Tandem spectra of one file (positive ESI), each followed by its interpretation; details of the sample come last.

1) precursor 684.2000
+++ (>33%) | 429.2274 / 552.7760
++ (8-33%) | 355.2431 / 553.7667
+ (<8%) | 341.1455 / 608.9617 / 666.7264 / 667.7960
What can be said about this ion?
Likely siloxane background ion. A better scan would help confirm this. Retention 84.8 min.

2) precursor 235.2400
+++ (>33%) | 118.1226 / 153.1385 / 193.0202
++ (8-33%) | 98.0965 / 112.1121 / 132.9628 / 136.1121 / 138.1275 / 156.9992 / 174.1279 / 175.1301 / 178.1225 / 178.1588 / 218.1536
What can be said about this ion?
Possibly a dimer of the ion at 118.1226. No formula scored well. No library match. Retention 83.8 min.

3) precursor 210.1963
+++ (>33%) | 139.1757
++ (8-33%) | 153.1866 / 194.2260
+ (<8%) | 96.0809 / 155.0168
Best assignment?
Composition C12H24N3+; not identified further. A better scan would help confirm this. Some main peaks are unassigned, so the spectrum may be mixed. Retention 84.6 min.

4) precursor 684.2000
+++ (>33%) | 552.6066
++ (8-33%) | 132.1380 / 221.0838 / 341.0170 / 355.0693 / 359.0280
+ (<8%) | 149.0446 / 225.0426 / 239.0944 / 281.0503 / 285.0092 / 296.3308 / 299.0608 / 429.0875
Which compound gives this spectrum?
Likely siloxane background ion. Retention 83.7 min.

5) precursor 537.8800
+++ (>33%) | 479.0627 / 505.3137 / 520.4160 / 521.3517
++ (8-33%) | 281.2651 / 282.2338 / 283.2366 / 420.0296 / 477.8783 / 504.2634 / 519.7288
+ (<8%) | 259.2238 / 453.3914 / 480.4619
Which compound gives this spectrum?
Likely inorganic or metal-containing ion. A better scan would help confirm this. Retention 84.0 min.

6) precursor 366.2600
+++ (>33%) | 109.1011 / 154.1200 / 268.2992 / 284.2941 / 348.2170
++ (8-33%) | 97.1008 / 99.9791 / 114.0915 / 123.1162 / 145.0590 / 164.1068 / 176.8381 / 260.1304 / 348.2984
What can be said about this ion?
Fragments with one fitting formula: 123.1162 C9H15+, 109.1011 C8H13+, 97.1008 C7H13+. No formula scored well. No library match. Retention 84.6 min.

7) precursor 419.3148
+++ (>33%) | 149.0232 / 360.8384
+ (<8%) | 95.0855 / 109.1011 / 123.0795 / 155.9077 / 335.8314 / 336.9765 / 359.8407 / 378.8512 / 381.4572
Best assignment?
Ion C26H43O4+, likely [M+H]+ of C26H42O4; structure open. Some main peaks are unassigned, so the spectrum may be mixed. Retention 83.8 min.

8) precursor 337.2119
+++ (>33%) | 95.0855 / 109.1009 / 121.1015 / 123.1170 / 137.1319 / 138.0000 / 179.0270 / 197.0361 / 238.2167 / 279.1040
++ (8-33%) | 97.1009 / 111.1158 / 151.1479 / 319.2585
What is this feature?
Fragments with one fitting formula: 151.1479 C11H19+, 137.1319 C10H17+, 123.1170 C9H15+, 121.1015 C9H13+, 111.1158 C8H15+, 109.1009 C8H13+, 97.1009 C7H13+, 95.0855 C7H11+. No formula scored well. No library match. Retention 84.4 min.

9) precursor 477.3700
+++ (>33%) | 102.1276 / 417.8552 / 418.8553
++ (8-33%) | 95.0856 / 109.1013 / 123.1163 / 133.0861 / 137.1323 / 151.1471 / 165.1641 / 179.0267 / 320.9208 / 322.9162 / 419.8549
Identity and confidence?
Fragments with one fitting formula: 165.1641 C12H21+, 137.1323 C10H17+, 123.1163 C9H15+, 109.1013 C8H13+, 102.1276 C6H16N+, 95.0856 C7H11+. No formula scored well. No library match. Retention 83.7 min.

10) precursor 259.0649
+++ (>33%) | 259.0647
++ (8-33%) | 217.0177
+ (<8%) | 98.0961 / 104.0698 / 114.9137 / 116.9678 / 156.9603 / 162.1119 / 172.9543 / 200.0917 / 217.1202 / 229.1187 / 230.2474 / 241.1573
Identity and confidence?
Neutral losses: C3H6 to 217.0177. Fragments with one fitting formula: 104.0698 C4H10NO2+. No formula scored well. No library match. Retention 83.8 min.

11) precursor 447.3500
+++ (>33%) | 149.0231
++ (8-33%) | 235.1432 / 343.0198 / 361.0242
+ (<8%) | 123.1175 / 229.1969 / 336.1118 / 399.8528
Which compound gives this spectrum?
Fragments with one fitting formula: 123.1175 C9H15+. Formula candidates: C25H51O4S+, score 0.11. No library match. Retention 84.1 min.

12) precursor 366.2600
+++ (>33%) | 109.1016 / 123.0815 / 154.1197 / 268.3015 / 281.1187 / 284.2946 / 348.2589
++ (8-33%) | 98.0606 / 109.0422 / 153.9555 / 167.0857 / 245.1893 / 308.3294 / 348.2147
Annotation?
Fragments with one fitting formula: 109.1016 C8H13+, 98.0606 C5H8NO+. No formula scored well. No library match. Retention 83.6 min.

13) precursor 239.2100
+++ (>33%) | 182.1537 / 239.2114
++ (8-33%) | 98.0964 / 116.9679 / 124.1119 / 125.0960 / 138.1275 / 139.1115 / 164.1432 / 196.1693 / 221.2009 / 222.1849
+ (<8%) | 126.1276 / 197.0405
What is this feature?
Ion C14H27N2O+, likely [M+H]+ of C14H26N2O; structure open. Retention 84.5 min.
Peak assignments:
98.0964: C6H12N+
124.1119: C8H14N+
125.0960: C8H13O+
126.1276: C8H16N+
138.1275: C9H16N+
139.1115: C9H15O+
164.1432: C11H18N+ loss of C3H9NO
182.1537: C11H20NO+ loss of C3H7N
196.1693: C12H22NO+ loss of C2H5N
221.2009: C14H25N2+ loss of H2O
222.1849: C14H24NO+ loss of NH3
239.2114: C14H27N2O+ (precursor)

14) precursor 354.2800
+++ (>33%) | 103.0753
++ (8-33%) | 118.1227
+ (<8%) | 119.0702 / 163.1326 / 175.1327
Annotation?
Fragments with one fitting formula: 163.1326 C8H19O3+, 119.0702 C5H11O3+, 118.1227 C6H16NO+. No formula scored well. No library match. Retention 84.6 min.

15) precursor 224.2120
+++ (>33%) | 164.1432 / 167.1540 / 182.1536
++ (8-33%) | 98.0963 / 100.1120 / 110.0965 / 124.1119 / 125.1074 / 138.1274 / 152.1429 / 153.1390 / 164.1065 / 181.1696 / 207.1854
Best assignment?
Ion C13H26N3+, likely [M+H]+ of C13H25N3; structure open. Retention 84.6 min.
Peak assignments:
98.0963: C6H12N+
100.1120: C6H14N+
110.0965: C7H12N+
124.1119: C8H14N+
125.1074: C7H13N2+ loss of C6H13N
138.1274: C9H16N+ loss of C4H10N2
152.1429: C10H18N+ loss of C3H8N2
153.1390: C9H17N2+ loss of C4H9N
164.1432: C11H18N+ loss of C2H8N2
167.1540: C10H19N2+ loss of C3H7N
181.1696: C11H21N2+ loss of C2H5N
207.1854: C13H23N2+ loss of NH3
Candidates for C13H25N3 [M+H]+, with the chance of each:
CC(C)C1N2CC3(C)CN1CC(C)(C2)C3N, p=0.11
not listed, p=0.89

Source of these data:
Organism: Homo sapiens
Acquired on: LTQ Orbitrap Velos
Method: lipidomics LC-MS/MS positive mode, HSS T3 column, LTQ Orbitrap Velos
Material: primary human airway epithelial cells
Treatment: icMERS-CoV infection
Time: 0 h
Data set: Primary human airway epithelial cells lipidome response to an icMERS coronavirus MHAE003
